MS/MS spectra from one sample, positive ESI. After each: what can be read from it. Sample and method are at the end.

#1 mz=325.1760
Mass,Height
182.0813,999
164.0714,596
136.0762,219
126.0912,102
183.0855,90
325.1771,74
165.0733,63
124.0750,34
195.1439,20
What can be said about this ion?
Composition C16H25N2O5+; not identified further. This scan alone may not settle the call. Estimated probability 0.94. RT = 166 s.
Annotated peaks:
  126.0912: C7H12NO+
  136.0762: C8H10NO+
  164.0714: C9H10NO2+
  182.0813: C9H12NO3+
  325.1771: C16H25N2O5+ precursor

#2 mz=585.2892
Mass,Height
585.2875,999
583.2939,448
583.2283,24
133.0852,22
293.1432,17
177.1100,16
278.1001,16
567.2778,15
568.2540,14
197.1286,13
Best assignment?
Tentative composition C24H50KO13+. This scan alone may not settle the call. RT = 173 s

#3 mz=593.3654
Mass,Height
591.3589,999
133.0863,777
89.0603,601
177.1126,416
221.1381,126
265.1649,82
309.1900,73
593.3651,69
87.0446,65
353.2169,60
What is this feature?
Fragments with one fitting formula: 133.0863 C6H13O3+, 89.0603 C4H9O2+, 87.0446 C4H7O2+. Commonly read as 133.0863 (polyethylene glycol unit), 89.0603 (polyethylene glycol unit), though other structures fit. RT = 178 s

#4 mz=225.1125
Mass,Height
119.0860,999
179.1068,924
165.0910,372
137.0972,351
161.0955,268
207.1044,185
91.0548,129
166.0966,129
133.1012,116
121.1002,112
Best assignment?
Likely formula C12H16O4 ([M+H]+, ion C12H17O4+). Estimated probability 0.81. RT = 163 s.
Annotated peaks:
  91.0548: C7H7+
  119.0860: C9H11+
  133.1012: C10H13+ (C2H4O4 lost)
  137.0972: C9H13O+ (C3H4O3 lost)
  161.0955: C11H13O+ (CH2O2 + H2O lost)
  165.0910: C10H13O2+ (C2H4O2 lost)
  179.1068: C11H15O2+ (CH2O2 lost)

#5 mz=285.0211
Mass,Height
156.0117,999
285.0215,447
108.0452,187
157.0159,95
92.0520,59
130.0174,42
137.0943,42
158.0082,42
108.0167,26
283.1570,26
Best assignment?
[M+H]+ of C10H9ClN4O2S, probably Sulfachloropyridazine, Nc1ccc(S(=O)(=O)Nc2ccc(Cl)nn2)cc1. Likely class: Benzene and substituted derivatives. Estimated probability 0.87. RT = 168 s.
Candidates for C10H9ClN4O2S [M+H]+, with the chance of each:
  Sulfachloropyridazine, Nc1ccc(S(=O)(=O)Nc2ccc(Cl)nn2)cc1, p=0.87
  Sulfaclozine, Nc1ccc(S(=O)(=O)Nc2cncc(Cl)n2)cc1, p=0.04
  something else, p=0.09
Annotated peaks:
  108.0452: C6H6NO+
  130.0174: C4H5ClN3+ (piece *Nc1ccc(Cl)nn1)
  156.0117: C6H6NO2S+ (piece *S(=O)(=O)c1ccc(N)cc1)
  285.0215: C10H10ClN4O2S+ precursor

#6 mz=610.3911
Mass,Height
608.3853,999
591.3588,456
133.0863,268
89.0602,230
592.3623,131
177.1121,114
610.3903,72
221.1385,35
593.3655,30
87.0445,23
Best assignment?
Fragments with one fitting formula: 133.0863 C6H13O3+, 89.0602 C4H9O2+. Commonly read as 133.0863 (polyethylene glycol unit), 89.0602 (polyethylene glycol unit), though other structures fit. RT = 178 s

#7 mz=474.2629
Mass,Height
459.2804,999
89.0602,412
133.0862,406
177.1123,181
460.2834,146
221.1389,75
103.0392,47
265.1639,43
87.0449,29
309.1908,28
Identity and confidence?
Fragments with one fitting formula: 133.0862 C6H13O3+, 89.0602 C4H9O2+. Commonly read as 133.0862 (polyethylene glycol unit), 89.0602 (polyethylene glycol unit), though other structures fit. RT = 165 s

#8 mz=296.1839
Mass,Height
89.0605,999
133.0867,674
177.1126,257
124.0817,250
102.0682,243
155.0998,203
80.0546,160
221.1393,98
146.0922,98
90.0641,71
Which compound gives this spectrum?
Tentative composition C16H26NO4+. This scan alone may not settle the call. Estimated probability 0.75. RT = 178 s

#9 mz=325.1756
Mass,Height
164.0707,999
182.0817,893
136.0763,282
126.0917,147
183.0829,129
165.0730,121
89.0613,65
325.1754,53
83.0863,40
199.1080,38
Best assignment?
Composition C16H25N2O5+; not identified further. This scan alone may not settle the call. Estimated probability 0.92. RT = 166 s.
Annotated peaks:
  126.0917: C7H12NO+
  136.0763: C8H10NO+
  164.0707: C9H10NO2+
  182.0817: C9H12NO3+
  325.1754: C16H25N2O5+ precursor

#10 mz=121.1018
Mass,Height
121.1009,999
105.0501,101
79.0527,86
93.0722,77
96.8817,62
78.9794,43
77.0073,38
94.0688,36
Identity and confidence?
Composition C9H13+; not identified further. Possibly formed in the source. RT = 160 s

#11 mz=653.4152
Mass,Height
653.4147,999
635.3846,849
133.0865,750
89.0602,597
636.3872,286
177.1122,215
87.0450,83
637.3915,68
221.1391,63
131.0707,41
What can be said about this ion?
Fragments with one fitting formula: 133.0865 C6H13O3+, 89.0602 C4H9O2+, 87.0450 C4H7O2+. Commonly read as 133.0865 (polyethylene glycol unit), 89.0602 (polyethylene glycol unit), though other structures fit. RT = 181 s

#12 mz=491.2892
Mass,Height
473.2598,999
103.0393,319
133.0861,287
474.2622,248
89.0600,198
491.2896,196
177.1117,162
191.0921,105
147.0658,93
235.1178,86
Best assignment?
Tentative composition C28H44O5P+. This spectrum alone may not be enough to confirm it. RT = 165 s

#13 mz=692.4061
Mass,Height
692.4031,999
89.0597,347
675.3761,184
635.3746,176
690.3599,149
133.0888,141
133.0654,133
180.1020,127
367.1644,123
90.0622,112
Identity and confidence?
Fragments with one fitting formula: 89.0597 C4H9O2+. Commonly read as 89.0597 (polyethylene glycol unit), though other structures fit. RT = 181 s

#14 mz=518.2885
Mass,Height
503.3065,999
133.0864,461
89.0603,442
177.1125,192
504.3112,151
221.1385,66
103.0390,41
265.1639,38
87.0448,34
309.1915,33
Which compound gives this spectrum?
Fragments with one fitting formula: 133.0864 C6H13O3+, 89.0603 C4H9O2+. Commonly read as 133.0864 (polyethylene glycol unit), 89.0603 (polyethylene glycol unit), though other structures fit. RT = 170 s

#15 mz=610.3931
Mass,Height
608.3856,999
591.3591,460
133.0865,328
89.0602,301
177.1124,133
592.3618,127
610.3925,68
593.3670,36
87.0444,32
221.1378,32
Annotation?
Fragments with one fitting formula: 133.0865 C6H13O3+, 89.0602 C4H9O2+. Commonly read as 133.0865 (polyethylene glycol unit), 89.0602 (polyethylene glycol unit), though other structures fit. RT = 177 s

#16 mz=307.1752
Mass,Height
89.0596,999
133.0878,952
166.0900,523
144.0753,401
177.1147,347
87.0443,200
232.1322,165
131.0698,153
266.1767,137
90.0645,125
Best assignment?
Fragments with one fitting formula: 89.0596 C4H9O2+, 87.0443 C4H7O2+. Commonly read as 89.0596 (polyethylene glycol unit), though other structures fit. RT = 178 s

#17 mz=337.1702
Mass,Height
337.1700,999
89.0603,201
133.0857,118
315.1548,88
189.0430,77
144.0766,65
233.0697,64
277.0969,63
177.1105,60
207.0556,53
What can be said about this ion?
Fragments with one fitting formula: 144.0766 C5H10N3O2+, 89.0603 C4H9O2+. Commonly read as 89.0603 (polyethylene glycol unit), though other structures fit. RT = 182 s

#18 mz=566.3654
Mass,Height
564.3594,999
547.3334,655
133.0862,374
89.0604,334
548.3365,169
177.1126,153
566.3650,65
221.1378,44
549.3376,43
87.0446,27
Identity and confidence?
Fragments with one fitting formula: 133.0862 C6H13O3+, 89.0604 C4H9O2+. Commonly read as 133.0862 (polyethylene glycol unit), 89.0604 (polyethylene glycol unit), though other structures fit. RT = 175 s

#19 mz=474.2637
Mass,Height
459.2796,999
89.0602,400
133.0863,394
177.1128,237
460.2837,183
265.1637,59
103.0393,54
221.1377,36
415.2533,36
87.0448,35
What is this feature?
Fragments with one fitting formula: 133.0863 C6H13O3+, 103.0393 C4H7O3+, 89.0602 C4H9O2+. Commonly read as 133.0863 (polyethylene glycol unit), 89.0602 (polyethylene glycol unit), though other structures fit. RT = 166 s

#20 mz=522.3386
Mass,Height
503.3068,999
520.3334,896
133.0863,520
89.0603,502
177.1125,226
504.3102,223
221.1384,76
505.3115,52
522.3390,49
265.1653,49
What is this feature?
Fragments with one fitting formula: 133.0863 C6H13O3+, 89.0603 C4H9O2+. Commonly read as 133.0863 (polyethylene glycol unit), 89.0603 (polyethylene glycol unit), though other structures fit. RT = 168 s

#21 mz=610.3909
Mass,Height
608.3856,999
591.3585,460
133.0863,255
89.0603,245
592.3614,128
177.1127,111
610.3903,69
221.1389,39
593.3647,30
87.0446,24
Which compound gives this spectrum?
Fragments with one fitting formula: 133.0863 C6H13O3+, 89.0603 C4H9O2+. Commonly read as 133.0863 (polyethylene glycol unit), 89.0603 (polyethylene glycol unit), though other structures fit. RT = 178 s

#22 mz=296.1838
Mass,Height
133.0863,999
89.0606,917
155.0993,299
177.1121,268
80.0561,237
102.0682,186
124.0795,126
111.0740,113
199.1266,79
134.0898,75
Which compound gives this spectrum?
Fragments with one fitting formula: 133.0863 C6H13O3+, 89.0606 C4H9O2+. Commonly read as 133.0863 (polyethylene glycol unit), 89.0606 (polyethylene glycol unit), though other structures fit. RT = 179 s

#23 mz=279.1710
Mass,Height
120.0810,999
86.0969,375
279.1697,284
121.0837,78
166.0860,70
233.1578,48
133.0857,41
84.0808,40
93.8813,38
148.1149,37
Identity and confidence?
Likely formula C15H22N2O3 ([M+H]+, ion C15H23N2O3+). Likely class: Carboxylic acids and derivatives. This scan alone may not settle the call. Estimated probability 0.78. RT = 166 s.
Annotated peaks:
  84.0808: C5H10N+
  86.0969: C5H12N+
  120.0810: C8H10N+
  166.0860: C9H12NO2+
  279.1697: C15H23N2O3+ precursor

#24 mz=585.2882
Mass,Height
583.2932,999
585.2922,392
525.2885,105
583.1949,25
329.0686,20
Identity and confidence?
Tentative composition C24H50KO13+. This scan alone may not settle the call. Some main peaks are unassigned, so the spectrum may be mixed. RT = 175 s

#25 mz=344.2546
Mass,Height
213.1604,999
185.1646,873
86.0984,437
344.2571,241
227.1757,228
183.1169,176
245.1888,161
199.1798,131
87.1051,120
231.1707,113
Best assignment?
Tentative composition C17H34N3O4+. Estimated probability 0.57. RT = 172 s.
Candidates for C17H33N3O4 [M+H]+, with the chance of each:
  Val-Ile-Ile, CCC(C)C(NC(=O)C(NC(=O)C(N)C(C)C)C(C)CC)C(=O)O, p=0.04
  Val-Ile-Leu, CCC(C)C(NC(=O)C(N)C(C)C)C(=O)NC(CC(C)C)C(=O)O, p=0.04
  Val-Leu-Ile, CCC(C)C(NC(=O)C(CC(C)C)NC(=O)C(N)C(C)C)C(=O)O, p=0.04
  Leu-Val-Ile, CCC(C)C(NC(=O)C(NC(=O)C(N)CC(C)C)C(C)C)C(=O)O, p=0.03
  something else, p=0.85
Annotated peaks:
  183.1169: C14H15+
  185.1646: C10H21N2O+
  213.1604: C11H21N2O2+
  227.1757: C12H23N2O2+
  231.1707: C11H23N2O3+
  245.1888: C15H23N3+•
  344.2571: C17H34N3O4+ precursor

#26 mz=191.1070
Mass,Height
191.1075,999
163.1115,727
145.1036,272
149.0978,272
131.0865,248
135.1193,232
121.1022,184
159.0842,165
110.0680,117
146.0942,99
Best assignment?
Composition C12H15O2+; not identified further. This scan alone may not settle the call. RT = 160 s

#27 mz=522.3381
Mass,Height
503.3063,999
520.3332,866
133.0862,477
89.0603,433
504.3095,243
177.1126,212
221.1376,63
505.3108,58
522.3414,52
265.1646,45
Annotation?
Fragments with one fitting formula: 133.0862 C6H13O3+, 89.0603 C4H9O2+. Commonly read as 133.0862 (polyethylene glycol unit), 89.0603 (polyethylene glycol unit), though other structures fit. RT = 170 s

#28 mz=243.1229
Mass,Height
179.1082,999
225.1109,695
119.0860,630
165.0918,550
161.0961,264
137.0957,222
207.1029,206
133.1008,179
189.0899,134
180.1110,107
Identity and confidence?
Composition C12H19O5+; not identified further. Another ion of the same compound would help confirm this. Estimated probability 0.98. RT = 163 s.
Annotated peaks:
  119.0860: C9H11+
  133.1008: C10H13+
  137.0957: C9H13O+
  161.0961: C11H13O+ (CH6O4 lost)
  165.0918: C10H13O2+ (C2H6O3 lost)
  207.1029: C12H15O3+ (2 H2O lost)

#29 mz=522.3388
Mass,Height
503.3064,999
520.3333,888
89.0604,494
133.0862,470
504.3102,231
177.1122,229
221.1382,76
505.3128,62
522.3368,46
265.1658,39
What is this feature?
Fragments with one fitting formula: 133.0862 C6H13O3+, 89.0604 C4H9O2+. Commonly read as 133.0862 (polyethylene glycol unit), 89.0604 (polyethylene glycol unit), though other structures fit. RT = 167 s

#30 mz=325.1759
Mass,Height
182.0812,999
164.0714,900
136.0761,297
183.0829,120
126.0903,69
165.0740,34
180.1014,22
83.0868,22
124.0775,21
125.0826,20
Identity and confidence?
Tentative composition C16H25N2O5+. Another ion of the same compound would help confirm this. Estimated probability 0.75. RT = 168 s.
Annotated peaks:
  136.0761: C8H10NO+
  164.0714: C9H10NO2+
  182.0812: C9H12NO3+

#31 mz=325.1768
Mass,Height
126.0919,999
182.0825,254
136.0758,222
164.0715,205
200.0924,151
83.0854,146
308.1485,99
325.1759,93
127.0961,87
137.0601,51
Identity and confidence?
Tentative composition C16H25N2O5+. Estimated probability 0.58. RT = 171 s.
Annotated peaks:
  83.0854: C6H11+
  126.0919: C7H12NO+
  136.0758: C8H10NO+
  137.0601: C8H9O2+
  164.0715: C9H10NO2+
  182.0825: C9H12NO3+
  200.0924: C9H14NO4+
  308.1485: C16H22NO5+ (NH3 lost)
  325.1759: C16H25N2O5+ precursor

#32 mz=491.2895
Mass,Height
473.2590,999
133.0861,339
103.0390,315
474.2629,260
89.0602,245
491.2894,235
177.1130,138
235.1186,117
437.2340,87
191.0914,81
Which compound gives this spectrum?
Tentative composition C28H44O5P+. This spectrum alone may not be enough to confirm it. RT = 166 s

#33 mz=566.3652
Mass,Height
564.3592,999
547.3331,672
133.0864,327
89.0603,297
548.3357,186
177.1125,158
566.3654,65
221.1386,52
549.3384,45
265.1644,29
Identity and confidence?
Fragments with one fitting formula: 133.0864 C6H13O3+, 89.0603 C4H9O2+. Commonly read as 133.0864 (polyethylene glycol unit), 89.0603 (polyethylene glycol unit), though other structures fit. RT = 173 s

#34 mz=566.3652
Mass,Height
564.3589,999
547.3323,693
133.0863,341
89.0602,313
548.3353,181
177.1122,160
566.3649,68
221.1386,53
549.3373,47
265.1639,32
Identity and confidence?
Fragments with one fitting formula: 133.0863 C6H13O3+, 89.0602 C4H9O2+. Commonly read as 133.0863 (polyethylene glycol unit), 89.0602 (polyethylene glycol unit), though other structures fit. RT = 173 s

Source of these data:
Organism or sample type: Homo sapiens
MS platform: maXis
Study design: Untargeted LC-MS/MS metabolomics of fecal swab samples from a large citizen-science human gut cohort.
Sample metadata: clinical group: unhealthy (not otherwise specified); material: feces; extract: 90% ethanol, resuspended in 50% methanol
Data set: AmericanGut3K dataset
